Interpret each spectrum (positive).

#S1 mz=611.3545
strong (>30%): 89.0595 133.0856 177.1116 608.3175
medium (5-30%): 87.0445 [C4H7O2+] 131.0694 [C6H11O3+] 155.0685 [C6H12NaO3+] 195.1224 [C8H19O5+] 239.1469 283.1768 [C12H27O7+] 287.1493 [C14H23O6+] 327.2029 [C14H31O8+] 608.8205 609.3192
Assignment: Ion formula probably C34H52NaO8+. A better scan would help confirm this. Confidence 0.78. Retention 2.7 min.

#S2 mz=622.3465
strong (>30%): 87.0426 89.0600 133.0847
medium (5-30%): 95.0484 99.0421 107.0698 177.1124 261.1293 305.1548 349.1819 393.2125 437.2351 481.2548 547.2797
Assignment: Small ions: 107.0698 C4H11O3+, 89.0600 C4H9O2+. No formula scored well. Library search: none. Retention 2.7 min.

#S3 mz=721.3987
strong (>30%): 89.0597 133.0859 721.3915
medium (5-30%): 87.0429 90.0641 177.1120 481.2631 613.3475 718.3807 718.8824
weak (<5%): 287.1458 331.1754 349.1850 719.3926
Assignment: Small ions: 89.0597 C4H9O2+, 87.0429 C4H7O2+. No formula scored well. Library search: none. Retention 2.8 min.

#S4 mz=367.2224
strong (>30%): 184.1320 [C10H18NO2+ (C9H13NO3 lost)] 367.2232 [C19H31N2O5+ precursor]
medium (5-30%): 124.0757 [C7H10NO+] 126.0876 138.0910 [C8H12NO+] 184.0987 185.1407 224.1300 303.1719 [C17H23N2O3+ (C2H8O2 lost)] 310.1565
weak (<5%): 125.0648 139.0700 287.2010 317.0992
Assignment: Ion formula probably C19H31N2O5+. Confidence 0.53. Retention 2.8 min.

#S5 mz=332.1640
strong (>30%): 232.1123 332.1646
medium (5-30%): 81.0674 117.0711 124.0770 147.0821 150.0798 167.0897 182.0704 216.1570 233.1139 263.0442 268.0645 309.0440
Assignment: No formula scored well. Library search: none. Retention 2.9 min.

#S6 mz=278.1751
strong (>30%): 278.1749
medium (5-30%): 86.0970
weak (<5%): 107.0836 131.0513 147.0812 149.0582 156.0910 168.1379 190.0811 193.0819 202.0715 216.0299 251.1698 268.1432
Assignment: Likely formula C16H23NO3 ([M+H]+, ion C16H24NO3+). Retention 3.0 min.

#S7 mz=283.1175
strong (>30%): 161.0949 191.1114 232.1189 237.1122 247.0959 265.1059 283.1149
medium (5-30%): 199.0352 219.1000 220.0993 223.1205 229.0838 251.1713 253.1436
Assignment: Likely formula C14H18O6 ([M+H]+, ion C14H19O6+). Retention 3.0 min.

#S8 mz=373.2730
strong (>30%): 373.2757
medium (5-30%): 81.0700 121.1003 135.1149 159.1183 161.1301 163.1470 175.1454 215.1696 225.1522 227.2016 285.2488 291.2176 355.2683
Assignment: Ion formula probably C24H37O3+. Retention 3.5 min.
